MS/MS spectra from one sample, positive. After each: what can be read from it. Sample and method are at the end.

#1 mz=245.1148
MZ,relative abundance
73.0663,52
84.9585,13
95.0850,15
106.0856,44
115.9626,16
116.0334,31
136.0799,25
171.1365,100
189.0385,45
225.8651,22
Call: Fragments with one fitting formula: 106.0856 C4H12NO2+, 95.0850 C7H11+. Observed at 18.1 min.

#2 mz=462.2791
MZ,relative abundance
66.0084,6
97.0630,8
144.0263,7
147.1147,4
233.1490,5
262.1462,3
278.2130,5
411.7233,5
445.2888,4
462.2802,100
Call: No annotation. Observed at 18.1 min.

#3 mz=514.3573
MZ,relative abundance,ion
89.0593,18,C4H9O2+
133.0851,7,C6H13O3+
171.1375,100,C10H19O2+
172.1412,12,
Call: [M+NH4]+ of C24H48O10; best candidate, uncertain: CCCCCCCC(=O)OCCOCCOCCOCCOCCOCCOCCOCCO. Estimated probability 0.69. Observed at 18.1 min.
Structure candidates for C24H48O10 [M+NH4]+, most likely first: CCCCCCCC(=O)OCCOCCOCCOCCOCCOCCOCCOCCO (0.69) | none of these (0.31)

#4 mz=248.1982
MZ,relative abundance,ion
85.0822,15,
123.1159,100,C9H15+
135.0785,98,C7H12NaO+
136.0824,43,
137.1056,71,
137.1412,7,
158.8670,19,
176.1413,5,C10H19NNa+ loss of C4H8O
Call: Best ion formula, uncertain: C14H27NNaO+. Another ion of the same compound would help confirm this. Estimated probability 0.88. Observed at 18.1 min.

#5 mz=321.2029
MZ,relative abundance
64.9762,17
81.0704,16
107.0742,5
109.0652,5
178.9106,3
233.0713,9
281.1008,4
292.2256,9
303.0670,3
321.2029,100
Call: Fragments with one fitting formula: 109.0652 C7H9O+, 81.0704 C6H9+. Observed at 18.2 min.

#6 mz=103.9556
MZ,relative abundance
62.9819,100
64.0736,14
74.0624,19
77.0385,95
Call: Reads as inorganic or metal-containing ion. This scan alone may not settle the call. Estimated probability 0.73. Observed at 18.2 min.

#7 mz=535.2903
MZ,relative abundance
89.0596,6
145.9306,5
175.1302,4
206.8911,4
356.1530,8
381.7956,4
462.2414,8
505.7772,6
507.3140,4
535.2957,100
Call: Fragments with one fitting formula: 89.0596 C4H9O2+. Often a marker: 89.0596 (polyethylene glycol unit); isomers are possible. Observed at 18.2 min.

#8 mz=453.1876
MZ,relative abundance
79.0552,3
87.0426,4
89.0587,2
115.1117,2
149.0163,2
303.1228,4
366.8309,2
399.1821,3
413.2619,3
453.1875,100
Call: Fragments with one fitting formula: 115.1117 C7H15O+, 89.0587 C4H9O2+. Often a marker: 89.0587 (polyethylene glycol unit); isomers are possible. Observed at 18.4 min.

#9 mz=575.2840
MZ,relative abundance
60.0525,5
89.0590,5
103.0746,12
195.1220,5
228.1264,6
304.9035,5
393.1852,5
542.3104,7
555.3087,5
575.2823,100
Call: Fragments with one fitting formula: 89.0590 C4H9O2+. Often a marker: 89.0590 (polyethylene glycol unit); isomers are possible. Observed at 18.6 min.

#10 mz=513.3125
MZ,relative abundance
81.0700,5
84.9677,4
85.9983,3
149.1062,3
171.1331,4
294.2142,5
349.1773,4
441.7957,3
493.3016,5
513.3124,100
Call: Fragments with one fitting formula: 149.1062 C9H13N2+, 81.0700 C6H9+. Observed at 18.6 min.

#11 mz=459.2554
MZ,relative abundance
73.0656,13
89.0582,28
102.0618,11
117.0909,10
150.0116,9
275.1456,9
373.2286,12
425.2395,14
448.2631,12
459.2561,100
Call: Fragments with one fitting formula: 117.0909 C6H13O2+. Observed at 18.6 min.

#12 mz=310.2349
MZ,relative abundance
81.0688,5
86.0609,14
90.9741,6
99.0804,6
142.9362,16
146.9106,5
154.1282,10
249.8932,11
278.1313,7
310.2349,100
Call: Ion formula C16H33NNaO3+; adduct and structure open. Another ion of the same compound would help confirm this. Observed at 18.7 min.

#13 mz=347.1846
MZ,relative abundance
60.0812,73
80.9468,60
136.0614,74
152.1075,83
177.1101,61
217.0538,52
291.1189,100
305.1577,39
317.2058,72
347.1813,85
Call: Fragments with one fitting formula: 152.1075 C9H14NO+, 60.0812 C3H10N+. Observed at 18.7 min.

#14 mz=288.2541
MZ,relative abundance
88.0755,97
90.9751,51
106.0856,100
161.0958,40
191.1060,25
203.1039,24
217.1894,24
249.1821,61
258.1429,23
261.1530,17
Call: [M+H]+ of C16H33NO3; a weak lead is Lauryl diethanolamide, CCCCCCCCCCCC(=O)N(CCO)CCO or something close to it. Much of the strong signal is not assigned to this ion. Observed at 18.8 min.

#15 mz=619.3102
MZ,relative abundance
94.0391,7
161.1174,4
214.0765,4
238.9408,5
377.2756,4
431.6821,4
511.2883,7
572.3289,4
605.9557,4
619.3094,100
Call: Fragments with one fitting formula: 161.1174 C8H17O3+, 94.0391 C4H4N3+. Observed at 18.9 min.

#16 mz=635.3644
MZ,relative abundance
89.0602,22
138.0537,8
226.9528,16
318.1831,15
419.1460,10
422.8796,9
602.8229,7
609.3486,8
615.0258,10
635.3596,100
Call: The ion at 318.1831 would be the monomer if this is a proton-bound dimer. Fragments with one fitting formula: 89.0602 C4H9O2+. Often a marker: 89.0602 (polyethylene glycol unit); isomers are possible. Observed at 18.9 min.

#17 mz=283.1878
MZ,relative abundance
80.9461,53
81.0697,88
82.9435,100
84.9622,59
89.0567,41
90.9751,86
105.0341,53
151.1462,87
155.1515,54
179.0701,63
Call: Precursor loses C5H8O4 to 151.1462. Fragments with one fitting formula: 81.0697 C6H9+. Observed at 19.0 min.

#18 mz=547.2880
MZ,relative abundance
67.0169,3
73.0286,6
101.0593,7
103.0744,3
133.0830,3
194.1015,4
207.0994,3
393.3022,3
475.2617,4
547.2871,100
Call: Fragments with one fitting formula: 73.0286 C3H5O2+. Observed at 19.0 min.

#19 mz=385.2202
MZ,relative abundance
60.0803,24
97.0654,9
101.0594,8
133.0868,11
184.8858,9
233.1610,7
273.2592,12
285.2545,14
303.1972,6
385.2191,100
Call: Fragments with one fitting formula: 97.0654 C6H9O+, 60.0803 C3H10N+. Observed at 19.0 min.

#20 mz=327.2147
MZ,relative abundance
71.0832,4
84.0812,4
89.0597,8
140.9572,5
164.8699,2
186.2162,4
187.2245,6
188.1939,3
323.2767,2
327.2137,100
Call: Fragments with one fitting formula: 89.0597 C4H9O2+, 84.0812 C5H10N+. Often a marker: 89.0597 (polyethylene glycol unit), 84.0812 (lysine or pipecolate immonium); isomers are possible. Observed at 19.1 min.

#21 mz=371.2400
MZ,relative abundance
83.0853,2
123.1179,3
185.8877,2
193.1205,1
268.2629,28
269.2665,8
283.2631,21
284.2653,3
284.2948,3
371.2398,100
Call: Best ion formula, uncertain: C18H36NaO6+. This spectrum alone may not be enough to confirm it. Observed at 19.1 min.

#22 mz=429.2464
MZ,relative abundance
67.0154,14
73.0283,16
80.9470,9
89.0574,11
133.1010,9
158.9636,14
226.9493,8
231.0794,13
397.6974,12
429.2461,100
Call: Fragments with one fitting formula: 133.1010 C10H13+, 73.0283 C3H5O2+. Observed at 19.2 min.

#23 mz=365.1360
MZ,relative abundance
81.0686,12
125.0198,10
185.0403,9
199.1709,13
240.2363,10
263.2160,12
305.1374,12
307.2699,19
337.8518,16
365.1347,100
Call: Best ion formula, uncertain: C20H22NaO5+. Observed at 19.2 min.

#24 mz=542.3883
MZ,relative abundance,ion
89.0599,12,C4H9O2+ (*CCOCCO)
133.0859,8,C6H13O3+ (*CCOCCOCCO)
199.1690,100,C12H23O2+ (*CCOC(=O)CCCCCCCCC)
200.1724,13,
Call: Likely CCCCCCCCCC(=O)OCCOCCOCCOCCOCCOCCOCCOCCO (C26H52O10, [M+NH4]+). Estimated probability 0.70. Observed at 19.4 min.
Structure candidates for C26H52O10 [M+NH4]+, most likely first: CCCCCCCCCC(=O)OCCOCCOCCOCCOCCOCCOCCOCCO (0.70) | none of these (0.30)

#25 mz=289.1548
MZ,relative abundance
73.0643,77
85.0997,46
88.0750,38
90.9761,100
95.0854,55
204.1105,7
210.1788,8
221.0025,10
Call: Fragments with one fitting formula: 95.0854 C7H11+, 88.0750 C4H10NO+. Observed at 19.7 min.

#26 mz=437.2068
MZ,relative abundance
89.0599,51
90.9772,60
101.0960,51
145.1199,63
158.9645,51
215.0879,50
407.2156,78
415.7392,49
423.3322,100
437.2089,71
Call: Best ion formula, uncertain: C18H39KO7P+. Another ion of the same compound would help confirm this. Observed at 19.8 min.

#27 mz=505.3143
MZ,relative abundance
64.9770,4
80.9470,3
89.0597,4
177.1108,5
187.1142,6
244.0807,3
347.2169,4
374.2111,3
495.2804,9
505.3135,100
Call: Fragments with one fitting formula: 89.0597 C4H9O2+. Often a marker: 89.0597 (polyethylene glycol unit); isomers are possible. Observed at 19.8 min.

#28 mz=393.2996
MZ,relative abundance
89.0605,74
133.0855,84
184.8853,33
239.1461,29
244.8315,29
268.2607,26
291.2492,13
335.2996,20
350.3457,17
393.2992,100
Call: Best ion formula, uncertain: C24H41O4+. Observed at 19.8 min.

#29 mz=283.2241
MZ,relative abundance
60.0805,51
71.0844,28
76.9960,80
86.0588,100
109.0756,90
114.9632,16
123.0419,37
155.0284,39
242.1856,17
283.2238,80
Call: Fragments with one fitting formula: 60.0805 C3H10N+. Observed at 19.9 min.

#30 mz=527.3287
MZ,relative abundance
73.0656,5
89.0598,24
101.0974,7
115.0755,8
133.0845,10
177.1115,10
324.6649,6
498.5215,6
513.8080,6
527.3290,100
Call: Fragments with one fitting formula: 115.0755 C6H11O2+, 89.0598 C4H9O2+. Often a marker: 89.0598 (polyethylene glycol unit); isomers are possible. Observed at 19.9 min.

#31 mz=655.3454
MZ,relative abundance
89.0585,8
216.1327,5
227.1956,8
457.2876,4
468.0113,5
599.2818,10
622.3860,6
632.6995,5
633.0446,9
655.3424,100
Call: Best ion formula, uncertain: C35H52NaO10+. Observed at 20.0 min.

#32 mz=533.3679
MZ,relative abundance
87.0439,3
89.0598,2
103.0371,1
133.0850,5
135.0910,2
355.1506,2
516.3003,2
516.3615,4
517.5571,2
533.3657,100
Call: Fragments with one fitting formula: 135.0910 C8H11N2+, 89.0598 C4H9O2+, 87.0439 C4H7O2+. Often a marker: 89.0598 (polyethylene glycol unit); isomers are possible. Observed at 20.0 min.

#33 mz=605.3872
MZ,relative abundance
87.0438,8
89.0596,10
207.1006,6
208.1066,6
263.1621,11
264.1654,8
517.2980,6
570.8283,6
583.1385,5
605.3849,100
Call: Fragments with one fitting formula: 89.0596 C4H9O2+, 87.0438 C4H7O2+. Often a marker: 89.0596 (polyethylene glycol unit); isomers are possible. Observed at 20.0 min.

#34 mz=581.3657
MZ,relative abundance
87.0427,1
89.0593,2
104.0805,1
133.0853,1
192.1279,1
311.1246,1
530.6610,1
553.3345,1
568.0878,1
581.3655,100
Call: Precursor loses C2H4 to 553.3345. Fragments with one fitting formula: 89.0593 C4H9O2+. Often a marker: 89.0593 (polyethylene glycol unit); isomers are possible. Observed at 20.1 min.

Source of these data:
Organism: Homo sapiens
Instrument: 6540 Q-TOF LC/MS
Time: 16 h
Material: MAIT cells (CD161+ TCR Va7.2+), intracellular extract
Treatment: unstimulated control
Study: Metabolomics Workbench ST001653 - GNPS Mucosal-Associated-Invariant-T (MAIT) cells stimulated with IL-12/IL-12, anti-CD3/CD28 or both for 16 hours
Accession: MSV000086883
